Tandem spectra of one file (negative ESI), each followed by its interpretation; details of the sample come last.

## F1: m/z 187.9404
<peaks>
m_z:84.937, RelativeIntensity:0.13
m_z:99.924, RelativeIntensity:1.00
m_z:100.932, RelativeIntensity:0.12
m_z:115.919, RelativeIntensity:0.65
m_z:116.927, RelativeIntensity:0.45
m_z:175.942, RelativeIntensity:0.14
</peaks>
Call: Reads as inorganic or metal-containing ion. Eluted at 5.3 min. Energy setting: 30.

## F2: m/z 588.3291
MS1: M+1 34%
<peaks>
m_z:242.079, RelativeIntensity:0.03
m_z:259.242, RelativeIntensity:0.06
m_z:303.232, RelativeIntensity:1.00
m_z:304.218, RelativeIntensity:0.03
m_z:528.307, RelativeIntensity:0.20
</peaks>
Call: Tentative composition C27H52NNaO9P-. This ion alone may not settle the call. Eluted at 5.5 min. Energy setting: 30.

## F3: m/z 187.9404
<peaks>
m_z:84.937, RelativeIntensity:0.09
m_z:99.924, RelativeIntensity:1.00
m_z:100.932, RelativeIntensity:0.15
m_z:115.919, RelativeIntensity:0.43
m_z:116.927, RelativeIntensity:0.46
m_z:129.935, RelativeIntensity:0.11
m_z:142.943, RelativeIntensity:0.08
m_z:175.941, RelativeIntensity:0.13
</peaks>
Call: Reads as inorganic or metal-containing ion. Eluted at 5.3 min. Energy setting: 30.

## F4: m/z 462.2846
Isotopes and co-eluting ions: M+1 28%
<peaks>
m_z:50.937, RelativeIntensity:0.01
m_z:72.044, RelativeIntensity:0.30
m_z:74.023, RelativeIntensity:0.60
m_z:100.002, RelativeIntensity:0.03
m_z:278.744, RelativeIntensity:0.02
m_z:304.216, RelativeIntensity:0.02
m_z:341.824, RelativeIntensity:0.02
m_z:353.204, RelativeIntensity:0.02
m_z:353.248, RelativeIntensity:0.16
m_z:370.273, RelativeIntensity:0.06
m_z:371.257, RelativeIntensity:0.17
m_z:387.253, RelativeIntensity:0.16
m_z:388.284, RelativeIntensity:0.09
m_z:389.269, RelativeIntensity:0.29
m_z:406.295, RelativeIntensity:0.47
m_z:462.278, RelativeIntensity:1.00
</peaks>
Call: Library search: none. Formula: undetermined. Mass differences fit C2H2O3 to 388.284. Fragments with one fitting formula: 100.002 C3H2NO3-, 74.023 C2H4NO2-, 72.044 C3H6NO-. Often a marker: 74.023 (glycinate); isomers are possible. Eluted at 5.4 min. Energy setting: 30.

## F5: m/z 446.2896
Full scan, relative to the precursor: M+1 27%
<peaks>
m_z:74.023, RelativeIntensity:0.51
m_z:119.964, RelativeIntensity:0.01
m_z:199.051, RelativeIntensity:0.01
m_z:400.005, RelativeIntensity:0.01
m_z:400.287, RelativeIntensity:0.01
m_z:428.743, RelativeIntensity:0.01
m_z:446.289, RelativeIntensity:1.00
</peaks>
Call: Ion C26H40NO5-, likely [M-H]- of C26H41NO5; structure open. Eluted at 5.1 min. Energy setting: 30.
Candidates for C26H41NO5 [M-H]-, with the chance of each: 7-oxo-glycolithocholate, CC(CCC(=O)NCC(=O)O)C1CCC2C3C(=O)CC4CC(O)CCC4(C)C3CCC12C (0.15); CC(CCC(=O)NCC(=O)O)C1CCC2C3CCC4CC(O)CCC4(C)C3CC(=O)C12C (in silico) (0.07); something else (0.78)

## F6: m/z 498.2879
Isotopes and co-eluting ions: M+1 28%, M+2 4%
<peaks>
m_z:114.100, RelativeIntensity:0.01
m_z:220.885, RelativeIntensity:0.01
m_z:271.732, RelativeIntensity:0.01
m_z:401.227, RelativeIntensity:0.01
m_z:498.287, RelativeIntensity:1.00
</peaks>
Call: Tentative composition C26H44NO6S-. A better scan would help confirm this. Eluted at 5.4 min. Energy setting: 30.

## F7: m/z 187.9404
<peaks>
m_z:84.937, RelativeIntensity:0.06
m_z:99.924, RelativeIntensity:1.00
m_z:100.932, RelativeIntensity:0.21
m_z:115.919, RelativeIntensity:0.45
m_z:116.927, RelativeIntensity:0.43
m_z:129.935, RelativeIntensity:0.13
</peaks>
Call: Reads as inorganic or metal-containing ion. Eluted at 5.1 min. Energy setting: 30.

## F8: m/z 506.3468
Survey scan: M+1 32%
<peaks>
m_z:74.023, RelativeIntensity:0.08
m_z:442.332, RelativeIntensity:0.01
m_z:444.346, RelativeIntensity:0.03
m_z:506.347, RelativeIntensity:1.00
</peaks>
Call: Fragments: 444.346 C28H46NO3-, 74.023 C2H4NO2-. Ion C29H48NO6-, likely [M-H]- of C29H49NO6; structure open. Eluted at 5.2 min. Energy setting: 30.

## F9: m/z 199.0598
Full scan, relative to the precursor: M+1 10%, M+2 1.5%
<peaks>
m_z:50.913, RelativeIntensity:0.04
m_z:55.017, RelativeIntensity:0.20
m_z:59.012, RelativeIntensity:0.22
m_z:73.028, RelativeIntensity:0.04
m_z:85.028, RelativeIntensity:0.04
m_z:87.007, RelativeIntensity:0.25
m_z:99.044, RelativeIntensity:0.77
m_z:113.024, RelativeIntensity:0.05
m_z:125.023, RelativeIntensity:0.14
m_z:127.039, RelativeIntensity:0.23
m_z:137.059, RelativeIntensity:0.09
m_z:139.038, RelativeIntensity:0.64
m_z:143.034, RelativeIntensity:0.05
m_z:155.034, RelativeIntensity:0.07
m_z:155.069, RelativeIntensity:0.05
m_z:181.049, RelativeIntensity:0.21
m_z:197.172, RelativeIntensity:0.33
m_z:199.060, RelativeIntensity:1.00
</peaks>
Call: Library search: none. Formula: undetermined. Mass differences fit H2O to 181.049, C2H4O2 to 139.038. Fragments with one fitting formula: 155.034 C7H7O4-, 113.024 C5H5O3-, 87.007 C3H3O3-, 85.028 C4H5O2-, 73.028 C3H5O2-, 59.012 C2H3O2-, 55.017 C3H3O-. Eluted at 5.1 min. Energy setting: 30.

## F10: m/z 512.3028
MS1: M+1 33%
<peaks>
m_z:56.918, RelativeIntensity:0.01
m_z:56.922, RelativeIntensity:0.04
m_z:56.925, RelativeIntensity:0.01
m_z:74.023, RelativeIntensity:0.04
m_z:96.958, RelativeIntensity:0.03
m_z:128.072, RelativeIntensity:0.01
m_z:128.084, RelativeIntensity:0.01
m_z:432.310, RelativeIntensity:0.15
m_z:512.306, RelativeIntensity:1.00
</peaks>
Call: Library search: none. Candidate ion formulas, none certain: C27H46NO6S- (64% of fragment height). Fragments with one fitting formula: 74.023 C2H4NO2-. Often a marker: 74.023 (glycinate); isomers are possible. Eluted at 5.4 min. Energy setting: 30.

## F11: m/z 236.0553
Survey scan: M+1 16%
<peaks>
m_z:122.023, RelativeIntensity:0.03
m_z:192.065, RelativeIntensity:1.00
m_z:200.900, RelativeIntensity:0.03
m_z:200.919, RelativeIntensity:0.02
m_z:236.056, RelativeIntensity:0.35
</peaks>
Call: Ion C11H10NO5-, likely [M-H]- of C11H11NO5; structure open. Eluted at 5.2 min. Energy setting: 30.

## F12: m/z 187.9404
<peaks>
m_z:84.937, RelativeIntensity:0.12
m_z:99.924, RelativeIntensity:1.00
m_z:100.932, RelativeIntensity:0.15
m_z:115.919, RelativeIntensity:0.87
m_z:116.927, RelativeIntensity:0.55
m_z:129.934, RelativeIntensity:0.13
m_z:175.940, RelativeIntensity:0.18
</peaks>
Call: Reads as inorganic or metal-containing ion. Eluted at 5.5 min. Energy setting: 30.

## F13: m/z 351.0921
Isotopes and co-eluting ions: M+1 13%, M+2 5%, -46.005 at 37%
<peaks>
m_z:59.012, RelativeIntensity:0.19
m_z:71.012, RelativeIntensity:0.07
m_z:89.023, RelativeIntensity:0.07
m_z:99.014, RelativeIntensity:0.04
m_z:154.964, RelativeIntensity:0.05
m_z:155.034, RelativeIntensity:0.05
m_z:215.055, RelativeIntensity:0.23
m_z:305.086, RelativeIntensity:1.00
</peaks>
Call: Main product ions: 305.086 C12H17O9-, 155.034 C7H7O4-, 89.023 C3H5O3-, 71.012 C3H3O2-, 59.012 C2H3O2-. Tentative composition C13H19O11-. Eluted at 5.4 min. Energy setting: 30.

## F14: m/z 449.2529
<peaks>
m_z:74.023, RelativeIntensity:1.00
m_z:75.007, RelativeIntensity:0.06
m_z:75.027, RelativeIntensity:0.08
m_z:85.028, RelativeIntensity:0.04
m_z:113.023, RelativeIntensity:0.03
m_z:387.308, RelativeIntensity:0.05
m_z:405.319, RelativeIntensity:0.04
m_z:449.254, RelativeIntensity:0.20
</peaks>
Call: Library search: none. Formula: undetermined. Fragments with one fitting formula: 75.007 C2H3O3-, 74.023 C2H4NO2-. Often a marker: 74.023 (glycinate); isomers are possible. The spectrum may be mixed. Eluted at 5.4 min. Energy setting: 30.

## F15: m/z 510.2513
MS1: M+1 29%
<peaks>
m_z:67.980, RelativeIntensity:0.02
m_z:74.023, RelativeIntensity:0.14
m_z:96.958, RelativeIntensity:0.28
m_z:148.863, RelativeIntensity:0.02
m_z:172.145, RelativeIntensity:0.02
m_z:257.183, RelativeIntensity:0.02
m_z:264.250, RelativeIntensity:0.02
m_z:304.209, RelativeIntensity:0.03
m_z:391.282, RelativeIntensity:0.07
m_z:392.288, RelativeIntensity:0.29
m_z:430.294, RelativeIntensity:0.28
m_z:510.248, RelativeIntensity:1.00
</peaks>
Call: Main product ions: 430.294 C26H40NO4-, 391.282 C24H39O4-, 96.958 HO4S-, 74.023 C2H4NO2-. Likely CC(CCC(=O)NCC(=O)O)C1CCC2C3CC=C4CC(OS(=O)(=O)O)CCC4(C)C3CCC12C (C26H41NO7S, [M-H]-). Class: Steroids and steroid derivatives. Eluted at 5.4 min. Energy setting: 30.
Candidates for C26H41NO7S [M-H]-, with the chance of each: CC(CCC(=O)NCC(=O)O)C1CCC2C3CC=C4CC(OS(=O)(=O)O)CCC4(C)C3CCC12C (0.72); something else (0.28)

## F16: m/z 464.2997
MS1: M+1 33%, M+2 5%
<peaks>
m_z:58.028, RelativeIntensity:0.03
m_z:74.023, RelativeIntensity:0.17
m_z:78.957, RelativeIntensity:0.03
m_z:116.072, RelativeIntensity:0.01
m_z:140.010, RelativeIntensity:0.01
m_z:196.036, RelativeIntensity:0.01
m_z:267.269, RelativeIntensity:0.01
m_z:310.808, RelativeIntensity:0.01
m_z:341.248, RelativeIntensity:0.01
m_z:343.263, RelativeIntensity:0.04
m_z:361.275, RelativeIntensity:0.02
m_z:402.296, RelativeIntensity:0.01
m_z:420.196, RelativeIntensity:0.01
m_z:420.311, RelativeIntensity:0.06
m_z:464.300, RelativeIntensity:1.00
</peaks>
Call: Assigned ions: 402.296 C25H40NO3-, 343.263 C23H35O2-, 74.023 C2H4NO2-. Ion C26H42NO6-, likely [M-H]- of C26H43NO6; structure open. Class: Steroids and steroid derivatives. Eluted at 5.6 min. Energy setting: 30.
Candidates for C26H43NO6 [M-H]-, with the chance of each: CC(CCC(=O)NCC(=O)O)C1CCC2C3CC(O)C4CC(O)CCC4(C)C3CC(O)C12C (0.07); CC(CCC(=O)NCC(=O)O)C1CCC2C3(O)CCC4CC(O)CCC4(C)C3CC(O)C12C (0.04); CC(CC(O)C(=O)NCC(=O)O)C1CCC2C3CCC4CC(O)CCC4(C)C3CC(O)C12C (in silico) (0.04); CC(CC(O)C(=O)NCC(=O)O)C1CCC2C3C(O)CC4CC(O)CCC4(C)C3CCC12C (in silico) (0.04); CC12CCC3C(CCC4CCC(O)C(O)C43C)C1CCC2C(CO)CCC(=O)NCC(=O)O (0.03); something else (0.78)

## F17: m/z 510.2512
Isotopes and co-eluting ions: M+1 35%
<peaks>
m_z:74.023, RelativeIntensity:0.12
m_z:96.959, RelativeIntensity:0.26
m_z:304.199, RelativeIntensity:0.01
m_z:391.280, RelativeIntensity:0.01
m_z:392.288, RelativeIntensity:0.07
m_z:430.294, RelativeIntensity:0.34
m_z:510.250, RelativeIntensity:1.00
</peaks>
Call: Main product ions: 430.294 C26H40NO4-, 96.959 HO4S-, 74.023 C2H4NO2-. Likely CC(CCC(=O)NCC(=O)O)C1CCC2C3CC=C4CC(OS(=O)(=O)O)CCC4(C)C3CCC12C (C26H41NO7S, [M-H]-). Eluted at 5.3 min. Energy setting: 30.
Candidates for C26H41NO7S [M-H]-, with the chance of each: CC(CCC(=O)NCC(=O)O)C1CCC2C3CC=C4CC(OS(=O)(=O)O)CCC4(C)C3CCC12C (0.75); something else (0.25)

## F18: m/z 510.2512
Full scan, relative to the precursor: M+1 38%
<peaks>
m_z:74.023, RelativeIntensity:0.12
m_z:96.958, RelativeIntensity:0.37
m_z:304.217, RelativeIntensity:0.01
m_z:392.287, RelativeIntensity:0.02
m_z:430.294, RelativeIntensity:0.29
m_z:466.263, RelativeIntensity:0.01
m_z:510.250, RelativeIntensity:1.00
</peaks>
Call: Peaks explained: 430.294 C26H40NO4-, 96.958 HO4S-, 74.023 C2H4NO2-. Likely CC(CCC(=O)NCC(=O)O)C1CCC2C3CC=C4CC(OS(=O)(=O)O)CCC4(C)C3CCC12C (C26H41NO7S, [M-H]-). Eluted at 5.3 min. Energy setting: 30.
Candidates for C26H41NO7S [M-H]-, with the chance of each: CC(CCC(=O)NCC(=O)O)C1CCC2C3CC=C4CC(OS(=O)(=O)O)CCC4(C)C3CCC12C (0.75); something else (0.25)

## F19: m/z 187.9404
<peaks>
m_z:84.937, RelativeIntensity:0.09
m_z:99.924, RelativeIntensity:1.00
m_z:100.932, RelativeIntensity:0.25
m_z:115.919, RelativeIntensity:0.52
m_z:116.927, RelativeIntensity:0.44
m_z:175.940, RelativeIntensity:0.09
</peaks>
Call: Reads as inorganic or metal-containing ion. Eluted at 5.1 min. Energy setting: 30.

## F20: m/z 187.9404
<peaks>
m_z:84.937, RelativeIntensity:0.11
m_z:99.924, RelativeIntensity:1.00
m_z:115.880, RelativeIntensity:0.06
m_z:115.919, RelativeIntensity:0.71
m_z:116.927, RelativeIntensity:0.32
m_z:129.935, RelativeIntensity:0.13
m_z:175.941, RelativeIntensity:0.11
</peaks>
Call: Reads as inorganic or metal-containing ion. Eluted at 5.4 min. Energy setting: 30.

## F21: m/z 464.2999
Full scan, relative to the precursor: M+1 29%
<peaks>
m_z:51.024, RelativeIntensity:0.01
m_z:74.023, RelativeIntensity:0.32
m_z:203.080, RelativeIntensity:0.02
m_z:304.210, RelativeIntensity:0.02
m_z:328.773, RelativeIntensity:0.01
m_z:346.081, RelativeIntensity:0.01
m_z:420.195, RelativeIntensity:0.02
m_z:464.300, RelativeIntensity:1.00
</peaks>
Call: Peaks explained: 304.210 C15H30NO5-, 74.023 C2H4NO2-, 51.024 C4H3-. Ion C26H42NO6-, likely [M-H]- of C26H43NO6; structure open. Eluted at 5.6 min. Energy setting: 30.
Candidates for C26H43NO6 [M-H]-, with the chance of each: CC(CCC(=O)NCC(=O)O)C1CCC2C3C(O)CC4CC(O)CCC4(C)C3CC(C)C12O (0.15); CC(CCC(=O)NCC(=O)O)C1CCC2C3CC(O)C4C(O)CCCC4(C)C3CC(O)C12C (0.08); CC(CCC(=O)NCC(=O)O)C1CCC2C3CC(O)C4CC(O)CCC4(C)C3CC(O)C12C (0.07); glycohyocholic acid, CC(CCC(=O)NCC(=O)O)C1CCC2C3C(O)C(O)C4CC(O)CCC4(C)C3CCC12C (0.05); CC12CCC3C(CCC4CCC(O)C(O)C43C)C1CCC2C(CO)CCC(=O)NCC(=O)O (0.04); something else (0.61)

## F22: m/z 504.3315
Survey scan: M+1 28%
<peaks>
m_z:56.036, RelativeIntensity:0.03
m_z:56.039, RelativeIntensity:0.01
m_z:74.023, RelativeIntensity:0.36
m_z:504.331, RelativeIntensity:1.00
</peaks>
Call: Tentative composition C29H46NO6-. Eluted at 5.2 min. Energy setting: 30.

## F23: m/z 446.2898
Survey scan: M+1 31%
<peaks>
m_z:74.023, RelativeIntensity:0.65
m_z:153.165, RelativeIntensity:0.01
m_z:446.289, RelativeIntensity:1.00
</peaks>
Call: Ion C26H40NO5-, likely [M-H]- of C26H41NO5; structure open. Class: Steroids and steroid derivatives. Eluted at 5.2 min. Energy setting: 30.
Candidates for C26H41NO5 [M-H]-, with the chance of each: 7-oxo-glycolithocholate, CC(CCC(=O)NCC(=O)O)C1CCC2C3C(=O)CC4CC(O)CCC4(C)C3CCC12C (0.30); CC(CCC(=O)NCC(=O)O)C1CCC2C3CCC4CC(O)CCC4(C)C3CC(=O)C12C (in silico) (0.04); something else (0.66)

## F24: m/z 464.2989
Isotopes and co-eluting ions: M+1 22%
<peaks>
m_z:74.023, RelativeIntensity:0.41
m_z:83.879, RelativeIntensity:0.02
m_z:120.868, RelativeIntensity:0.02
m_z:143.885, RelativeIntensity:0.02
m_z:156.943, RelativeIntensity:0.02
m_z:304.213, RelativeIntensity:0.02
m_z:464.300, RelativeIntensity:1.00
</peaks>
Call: Ion C26H42NO6-, likely [M-H]- of C26H43NO6; structure open. Class: Steroids and steroid derivatives. Eluted at 5.5 min. Energy setting: 30.
Candidates for C26H43NO6 [M-H]-, with the chance of each: CC(CCC(=O)NCC(=O)O)C1CCC2C3CC(O)C4C(O)CCCC4(C)C3CC(O)C12C (0.17); CC(CCC(=O)NCC(=O)O)C1CCC2C3C(O)CC4CC(O)CCC4(C)C3CC(C)C12O (0.08); CC(CCC(=O)NCC(=O)O)C1CCC2C3CC(O)C4CC(O)CCC4(C)C3CC(O)C12C (0.07); glycohyocholic acid, CC(CCC(=O)NCC(=O)O)C1CCC2C3C(O)C(O)C4CC(O)CCC4(C)C3CCC12C (0.05); CC12CCC3C(CCC4CCC(O)C(O)C43C)C1CCC2C(CO)CCC(=O)NCC(=O)O (0.04); something else (0.59)

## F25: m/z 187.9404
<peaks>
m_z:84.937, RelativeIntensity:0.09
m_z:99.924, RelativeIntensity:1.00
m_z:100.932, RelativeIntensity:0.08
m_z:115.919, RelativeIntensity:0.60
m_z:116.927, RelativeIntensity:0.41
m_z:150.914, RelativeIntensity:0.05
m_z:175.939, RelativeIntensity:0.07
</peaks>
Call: Reads as inorganic or metal-containing ion. Eluted at 5.2 min. Energy setting: 30.

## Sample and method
Organism or sample type: Homo sapiens
Acquired on: Thermo Q Exactive Plus Orbitrap
Time: time point 10
Method: HILIC, negative mode
Material: jejunum lumen supernatant
Sample: factor: Time point 10
Data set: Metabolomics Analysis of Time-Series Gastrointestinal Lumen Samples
